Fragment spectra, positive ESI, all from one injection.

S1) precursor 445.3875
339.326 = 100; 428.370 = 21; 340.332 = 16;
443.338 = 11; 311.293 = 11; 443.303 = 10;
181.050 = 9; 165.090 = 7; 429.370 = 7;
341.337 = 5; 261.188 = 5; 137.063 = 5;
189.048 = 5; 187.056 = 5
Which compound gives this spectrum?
Tentative composition C26H53O5+. A better scan would help confirm this. Elutes at 525 s.
Fragment ions: 339.326: C22H43O2+

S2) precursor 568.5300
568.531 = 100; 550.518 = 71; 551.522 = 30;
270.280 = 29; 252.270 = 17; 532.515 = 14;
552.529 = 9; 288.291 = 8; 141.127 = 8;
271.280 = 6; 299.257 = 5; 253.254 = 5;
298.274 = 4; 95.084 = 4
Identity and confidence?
Tentatively the lipid Cer 35:1;O3 (C35H69NO4, [M+H]+). Elutes at 526 s.
Fragment ions: 141.127: C9H17O+; 252.270: C17H34N+; 253.254: C17H33O+; 270.280: C17H36NO+; 288.291: C17H38NO2+; 298.274: C18H36NO2+; 550.518: C35H68NO3+ (loss of H2O); 568.531: precursor

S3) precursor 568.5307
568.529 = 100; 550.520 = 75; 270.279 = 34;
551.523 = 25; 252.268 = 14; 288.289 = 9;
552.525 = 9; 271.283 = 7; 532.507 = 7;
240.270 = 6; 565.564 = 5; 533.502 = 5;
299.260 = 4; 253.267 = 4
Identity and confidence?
Tentatively the lipid Cer 35:1;O3 (C35H69NO4, [M+H]+). Elutes at 528 s.
Fragment ions: 252.268: C17H34N+; 270.279: C17H36NO+; 550.520: C35H68NO3+ (loss of H2O); 568.529: precursor

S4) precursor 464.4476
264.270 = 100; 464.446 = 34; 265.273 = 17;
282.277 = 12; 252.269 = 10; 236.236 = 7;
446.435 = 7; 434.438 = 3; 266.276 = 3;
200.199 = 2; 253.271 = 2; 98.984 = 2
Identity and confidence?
Ion formula C30H58NO2+; adduct and structure open. A better scan would help confirm this. Elutes at 528 s.
Fragment ions: 252.269: C17H34N+; 264.270: C18H34N+; 446.435: C30H56NO+ (loss of H2O); 464.446: precursor

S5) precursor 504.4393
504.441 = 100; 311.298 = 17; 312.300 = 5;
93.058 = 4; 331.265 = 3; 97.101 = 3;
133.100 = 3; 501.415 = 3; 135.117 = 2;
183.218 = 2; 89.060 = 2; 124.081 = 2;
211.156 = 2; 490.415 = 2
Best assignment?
Ion formula C30H59NNaO3+; adduct and structure open. This ion alone may not settle the call. Elutes at 529 s.

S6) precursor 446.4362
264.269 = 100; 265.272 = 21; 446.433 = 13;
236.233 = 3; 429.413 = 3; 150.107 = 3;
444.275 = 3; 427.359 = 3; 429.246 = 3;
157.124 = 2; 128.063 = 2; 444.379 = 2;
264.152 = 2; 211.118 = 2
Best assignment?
Tentative composition C30H56NO+. Elutes at 530 s.
Fragment ions: 264.269: C18H34N+; 446.433: precursor

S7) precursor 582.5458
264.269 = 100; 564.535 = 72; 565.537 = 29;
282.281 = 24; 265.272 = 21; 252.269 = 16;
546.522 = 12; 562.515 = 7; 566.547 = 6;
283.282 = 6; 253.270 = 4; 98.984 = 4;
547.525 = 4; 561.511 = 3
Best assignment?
Probably Cer 36:1;O3, C36H71NO4, as [M+H]+. A better scan would help confirm this. Elutes at 530 s.
Fragment ions: 252.269: C17H34N+; 264.269: C18H34N+; 564.535: C36H70NO3+ (loss of H2O)

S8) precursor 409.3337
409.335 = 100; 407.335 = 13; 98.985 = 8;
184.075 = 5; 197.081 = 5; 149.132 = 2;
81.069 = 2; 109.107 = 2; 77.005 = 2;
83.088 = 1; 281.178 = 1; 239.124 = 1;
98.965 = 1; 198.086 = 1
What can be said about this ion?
Unknown. Elutes at 532 s.

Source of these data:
Sample origin: Homo sapiens
Acquired on: maXis
Study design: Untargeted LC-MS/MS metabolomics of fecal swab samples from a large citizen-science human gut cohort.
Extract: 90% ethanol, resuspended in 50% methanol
Material: feces
Clinical group: unhealthy (not otherwise specified)
Dataset: AmericanGut3K dataset
Keywords: Fecal
